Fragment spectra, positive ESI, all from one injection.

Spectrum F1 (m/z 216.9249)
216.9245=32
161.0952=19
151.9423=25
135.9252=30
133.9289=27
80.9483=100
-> Reads as inorganic or metal-containing ion. Retention time: 13.7 min.

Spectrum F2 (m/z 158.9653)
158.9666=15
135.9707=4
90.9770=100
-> Probably not a sample metabolite as such: salt cluster ion, C2H2O4Na3+. A better scan would help confirm this. Retention time: 13.7 min.

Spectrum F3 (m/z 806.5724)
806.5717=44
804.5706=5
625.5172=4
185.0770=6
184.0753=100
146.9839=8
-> C46H81NO8P+; most likely C46H80NO8P as [M+H]+. No structure assigned. Likely class: Glycerophospholipids. Retention time: 13.8 min.
Peak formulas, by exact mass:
  146.9839 C4H4O4P+
  806.5717 precursor

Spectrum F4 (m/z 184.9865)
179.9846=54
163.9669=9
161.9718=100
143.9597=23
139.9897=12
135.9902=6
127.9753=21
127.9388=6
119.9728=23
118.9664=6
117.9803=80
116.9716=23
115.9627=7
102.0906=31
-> Reads as inorganic or metal-containing ion. Retention time: 13.8 min.

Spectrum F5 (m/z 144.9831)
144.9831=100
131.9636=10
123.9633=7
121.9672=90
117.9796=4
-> Reads as inorganic or metal-containing ion. A better scan would help confirm this. Retention time: 13.9 min.

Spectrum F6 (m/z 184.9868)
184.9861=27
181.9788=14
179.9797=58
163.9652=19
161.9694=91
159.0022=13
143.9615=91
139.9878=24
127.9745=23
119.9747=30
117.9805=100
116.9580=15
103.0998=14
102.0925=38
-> Reads as inorganic or metal-containing ion. Retention time: 13.9 min.

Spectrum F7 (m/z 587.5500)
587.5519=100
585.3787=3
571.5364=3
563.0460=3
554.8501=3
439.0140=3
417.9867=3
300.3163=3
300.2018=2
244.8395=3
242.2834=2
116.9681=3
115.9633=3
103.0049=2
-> Ion formula probably C36H72N2NaO2+. Another ion of the same compound would help confirm this. Retention time: 13.9 min.

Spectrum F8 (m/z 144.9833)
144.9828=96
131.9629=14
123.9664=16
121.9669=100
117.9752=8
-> Reads as inorganic or metal-containing ion. Retention time: 13.9 min.

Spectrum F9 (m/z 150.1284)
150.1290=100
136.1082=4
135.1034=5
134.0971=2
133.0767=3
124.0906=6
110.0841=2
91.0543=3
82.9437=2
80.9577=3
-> Ion formula probably C10H16N+. Retention time: 14.0 min.

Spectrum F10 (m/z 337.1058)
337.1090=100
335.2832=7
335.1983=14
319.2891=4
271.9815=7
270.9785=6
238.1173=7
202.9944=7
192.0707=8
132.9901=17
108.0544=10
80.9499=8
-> Ion formula probably C18H18NaO5+. Retention time: 14.0 min.

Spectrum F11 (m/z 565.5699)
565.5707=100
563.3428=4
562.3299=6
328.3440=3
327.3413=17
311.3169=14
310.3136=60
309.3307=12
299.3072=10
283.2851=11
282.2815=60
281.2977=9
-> Tentatively N-[2-(hexadecanoylamino)ethyl]octadecanamide, CCCCCCCCCCCCCCCCCC(=O)NCCNC(=O)CCCCCCCCCCCCCCC or a related isomer (C36H72N2O2, [M+H]+). Retention time: 14.0 min.
Ranked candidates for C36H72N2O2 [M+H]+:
  N-[2-(hexadecanoylamino)ethyl]octadecanamide, CCCCCCCCCCCCCCCCCC(=O)NCCNC(=O)CCCCCCCCCCCCCCC, p=43%
  none of these, p=57%
Peak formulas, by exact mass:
  281.2977 C18H37N2+
  282.2815 C18H36NO+
  299.3072 C18H39N2O+
  309.3307 C20H41N2+
  310.3136 C20H40NO+
  327.3413 C20H43N2O+
  565.5707 precursor

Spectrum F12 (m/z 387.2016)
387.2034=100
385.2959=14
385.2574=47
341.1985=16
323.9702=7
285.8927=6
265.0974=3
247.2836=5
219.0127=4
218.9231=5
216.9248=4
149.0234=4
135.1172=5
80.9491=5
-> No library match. No formula scored well. Mass differences fit CH2O2 to 341.1985. Retention time: 14.0 min.

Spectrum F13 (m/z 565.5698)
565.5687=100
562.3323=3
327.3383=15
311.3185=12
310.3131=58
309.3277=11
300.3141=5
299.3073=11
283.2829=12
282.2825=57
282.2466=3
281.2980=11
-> Tentatively N-[2-(hexadecanoylamino)ethyl]octadecanamide, CCCCCCCCCCCCCCCCCC(=O)NCCNC(=O)CCCCCCCCCCCCCCC or a related isomer (C36H72N2O2, [M+H]+). Likely class: Fatty Acyls. Retention time: 14.0 min.
Ranked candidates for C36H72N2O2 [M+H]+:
  N-[2-(hexadecanoylamino)ethyl]octadecanamide, CCCCCCCCCCCCCCCCCC(=O)NCCNC(=O)CCCCCCCCCCCCCCC, p=43%
  none of these, p=57%
Peak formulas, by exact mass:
  281.2980 C18H37N2+
  282.2466 C17H32NO2+
  282.2825 C18H36NO+
  299.3073 C18H39N2O+
  309.3277 C20H41N2+
  310.3131 C20H40NO+
  327.3383 C20H43N2O+
  565.5687 precursor

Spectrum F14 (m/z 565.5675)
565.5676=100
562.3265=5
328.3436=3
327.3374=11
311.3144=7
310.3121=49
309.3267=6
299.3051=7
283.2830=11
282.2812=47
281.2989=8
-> Tentatively N-[2-(hexadecanoylamino)ethyl]octadecanamide, CCCCCCCCCCCCCCCCCC(=O)NCCNC(=O)CCCCCCCCCCCCCCC or a related isomer (C36H72N2O2, [M+H]+). Retention time: 14.0 min.
Ranked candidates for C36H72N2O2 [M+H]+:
  N-[2-(hexadecanoylamino)ethyl]octadecanamide, CCCCCCCCCCCCCCCCCC(=O)NCCNC(=O)CCCCCCCCCCCCCCC, p=43%
  none of these, p=57%
Peak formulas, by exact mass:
  281.2989 C18H37N2+
  282.2812 C18H36NO+
  299.3051 C18H39N2O+
  309.3267 C20H41N2+
  310.3121 C20H40NO+
  327.3374 C20H43N2O+
  565.5676 precursor

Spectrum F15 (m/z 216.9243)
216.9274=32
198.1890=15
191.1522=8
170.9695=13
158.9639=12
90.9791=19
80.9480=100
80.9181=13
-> Probably not a sample metabolite as such: salt cluster ion, C2H2O4ClNa4+. A better scan would help confirm this. Retention time: 14.2 min.

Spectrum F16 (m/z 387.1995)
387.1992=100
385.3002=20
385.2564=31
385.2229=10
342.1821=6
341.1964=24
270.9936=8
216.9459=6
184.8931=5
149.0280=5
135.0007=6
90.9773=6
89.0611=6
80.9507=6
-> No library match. No formula scored well. Mass differences fit CH2O2 to 341.1964. Low-mass fragments fit 89.0611 C4H9O2+. Commonly read as 89.0611 (polyethylene glycol unit), though other structures fit. Retention time: 14.3 min.

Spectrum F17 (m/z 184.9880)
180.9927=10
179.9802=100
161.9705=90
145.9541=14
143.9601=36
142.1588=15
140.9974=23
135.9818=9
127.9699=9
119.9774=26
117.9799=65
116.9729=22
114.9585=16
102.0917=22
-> Reads as inorganic or metal-containing ion. Retention time: 14.4 min.

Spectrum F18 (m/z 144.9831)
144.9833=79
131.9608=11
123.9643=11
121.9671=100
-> Reads as inorganic or metal-containing ion. Retention time: 14.4 min.

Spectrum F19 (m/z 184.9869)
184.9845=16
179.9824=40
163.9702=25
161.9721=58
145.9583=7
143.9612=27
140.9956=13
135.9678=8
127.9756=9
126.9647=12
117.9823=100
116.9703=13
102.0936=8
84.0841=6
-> Reads as inorganic or metal-containing ion. Retention time: 14.4 min.

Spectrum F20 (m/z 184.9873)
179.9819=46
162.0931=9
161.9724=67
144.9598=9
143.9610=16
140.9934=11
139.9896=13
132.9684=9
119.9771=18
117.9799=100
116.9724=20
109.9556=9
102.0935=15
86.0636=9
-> Reads as inorganic or metal-containing ion. Retention time: 14.4 min.

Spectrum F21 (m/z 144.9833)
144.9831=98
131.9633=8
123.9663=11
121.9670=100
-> Reads as inorganic or metal-containing ion. A better scan would help confirm this. Retention time: 14.4 min.

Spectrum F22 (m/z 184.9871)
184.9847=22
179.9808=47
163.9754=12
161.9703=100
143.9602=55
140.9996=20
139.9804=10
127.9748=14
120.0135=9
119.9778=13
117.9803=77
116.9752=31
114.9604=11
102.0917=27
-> Reads as inorganic or metal-containing ion. Retention time: 14.4 min.

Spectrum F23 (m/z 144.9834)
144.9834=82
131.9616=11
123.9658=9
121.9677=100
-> Reads as inorganic or metal-containing ion. Retention time: 14.5 min.

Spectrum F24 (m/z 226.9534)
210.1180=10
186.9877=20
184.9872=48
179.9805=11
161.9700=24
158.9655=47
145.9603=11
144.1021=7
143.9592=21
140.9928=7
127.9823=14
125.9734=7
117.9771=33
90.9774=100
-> Reads as inorganic or metal-containing ion. A better scan would help confirm this. Retention time: 14.5 min.

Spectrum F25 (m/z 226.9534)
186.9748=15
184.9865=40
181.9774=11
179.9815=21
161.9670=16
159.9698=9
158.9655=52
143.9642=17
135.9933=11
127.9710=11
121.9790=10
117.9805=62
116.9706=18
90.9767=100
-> Reads as inorganic or metal-containing ion. Retention time: 14.5 min.

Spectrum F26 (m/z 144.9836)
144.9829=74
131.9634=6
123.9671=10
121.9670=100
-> Ion formula probably C5H2N2NaS+. The call may need more than this one scan. Much of the strong signal is not assigned to this ion. Retention time: 14.6 min.

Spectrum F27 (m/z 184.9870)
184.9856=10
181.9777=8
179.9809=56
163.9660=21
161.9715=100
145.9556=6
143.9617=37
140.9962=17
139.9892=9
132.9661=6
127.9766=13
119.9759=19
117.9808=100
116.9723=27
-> Reads as inorganic or metal-containing ion. Retention time: 14.7 min.

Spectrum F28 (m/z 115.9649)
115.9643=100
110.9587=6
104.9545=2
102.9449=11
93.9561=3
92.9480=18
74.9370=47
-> Reads as inorganic or metal-containing ion. Retention time: 14.7 min.

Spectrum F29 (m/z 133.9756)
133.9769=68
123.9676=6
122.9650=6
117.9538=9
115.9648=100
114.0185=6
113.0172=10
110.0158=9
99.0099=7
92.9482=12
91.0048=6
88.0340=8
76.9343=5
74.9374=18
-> Reads as inorganic or metal-containing ion. Retention time: 14.7 min.

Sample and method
Species: Mus musculus
Instrument: Bruker impact HD (Q-TOF)
Preparation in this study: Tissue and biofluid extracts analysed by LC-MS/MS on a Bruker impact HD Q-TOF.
Treatment: saline (vehicle control)
Material: fetal brain
Time: embryonic day 17.5
Title: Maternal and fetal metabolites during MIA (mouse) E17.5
